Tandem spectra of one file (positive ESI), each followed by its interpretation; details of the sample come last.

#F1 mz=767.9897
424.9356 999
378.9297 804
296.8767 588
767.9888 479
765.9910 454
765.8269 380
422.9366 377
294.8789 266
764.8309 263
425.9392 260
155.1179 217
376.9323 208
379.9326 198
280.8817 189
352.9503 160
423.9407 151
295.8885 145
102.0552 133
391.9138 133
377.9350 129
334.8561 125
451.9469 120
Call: Fragments with one fitting formula: 102.0552 C4H8NO2+. No confident formula. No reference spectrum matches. RT 6.9 min.

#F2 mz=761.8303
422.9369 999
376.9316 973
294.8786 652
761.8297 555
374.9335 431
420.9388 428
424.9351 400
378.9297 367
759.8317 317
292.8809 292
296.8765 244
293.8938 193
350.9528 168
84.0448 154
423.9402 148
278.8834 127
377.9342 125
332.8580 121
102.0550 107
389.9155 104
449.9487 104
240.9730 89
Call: Fragments with one fitting formula: 102.0550 C4H8NO2+, 84.0448 C4H6NO+. Possible markers: 84.0448 (glutamate or glutamine fragment). No confident formula. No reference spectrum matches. RT 6.9 min.

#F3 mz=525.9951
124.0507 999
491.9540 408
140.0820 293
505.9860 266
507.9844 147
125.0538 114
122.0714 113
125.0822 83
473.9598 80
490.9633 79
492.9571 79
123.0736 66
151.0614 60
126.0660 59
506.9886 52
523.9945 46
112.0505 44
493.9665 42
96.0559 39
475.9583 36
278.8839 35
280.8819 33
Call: Losses from the precursor: H2O to 507.9844. Fragments with one fitting formula: 126.0660 C5H8N3O+. No confident formula. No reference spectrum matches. RT 6.7 min.

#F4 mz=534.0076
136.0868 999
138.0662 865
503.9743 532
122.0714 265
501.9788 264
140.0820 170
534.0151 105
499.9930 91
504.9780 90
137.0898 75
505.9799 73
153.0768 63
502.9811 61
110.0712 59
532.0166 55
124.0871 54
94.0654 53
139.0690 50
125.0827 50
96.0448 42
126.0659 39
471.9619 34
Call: Fragments with one fitting formula: 136.0868 C7H10N3+, 94.0654 C6H8N+. No confident formula. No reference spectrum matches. RT 6.8 min.

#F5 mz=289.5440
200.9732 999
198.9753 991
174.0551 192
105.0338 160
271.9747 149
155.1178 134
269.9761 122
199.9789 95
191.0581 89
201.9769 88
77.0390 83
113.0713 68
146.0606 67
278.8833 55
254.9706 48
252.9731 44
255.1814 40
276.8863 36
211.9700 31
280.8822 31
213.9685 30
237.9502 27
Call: Reads as inorganic or metal-containing ion. (p = 0.80). RT 6.7 min.

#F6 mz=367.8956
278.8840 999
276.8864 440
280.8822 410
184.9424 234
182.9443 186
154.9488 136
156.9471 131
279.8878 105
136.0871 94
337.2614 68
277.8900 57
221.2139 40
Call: Reads as inorganic or metal-containing ion. (p = 0.80). RT 6.8 min.

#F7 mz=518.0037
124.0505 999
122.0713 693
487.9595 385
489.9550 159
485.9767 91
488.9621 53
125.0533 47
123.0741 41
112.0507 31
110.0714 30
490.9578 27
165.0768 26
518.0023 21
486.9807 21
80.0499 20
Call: Best ion formula, uncertain: C17H22Br2N5O4+. (p = 0.59). RT 6.8 min.
Assigned peaks: m/z 122.0713 C6H8N3+; m/z 124.0505 C5H6N3O+; m/z 485.9767 C16H18Br2N5O3+ (CH4O lost); m/z 518.0023 precursor

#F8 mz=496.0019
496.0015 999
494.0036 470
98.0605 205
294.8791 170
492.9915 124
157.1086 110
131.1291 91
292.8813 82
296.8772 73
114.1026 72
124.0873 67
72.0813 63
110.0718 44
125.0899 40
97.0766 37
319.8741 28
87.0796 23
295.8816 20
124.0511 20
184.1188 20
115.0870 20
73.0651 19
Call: Fragments with one fitting formula: 131.1291 C5H15N4+, 98.0605 C5H8NO+, 97.0766 C5H9N2+, 72.0813 C4H10N+. No confident formula. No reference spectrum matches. RT 6.8 min.

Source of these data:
Sample origin: Pseudoceratina (sponge)
Extract: dichloromethane-methanol (1:1)
Material: frozen sponge tissue
Method: C18 reversed phase, positive ESI, Bruker ImpactII Qq-TOF
Data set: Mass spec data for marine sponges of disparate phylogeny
Tags: Marine sponge, Natural products
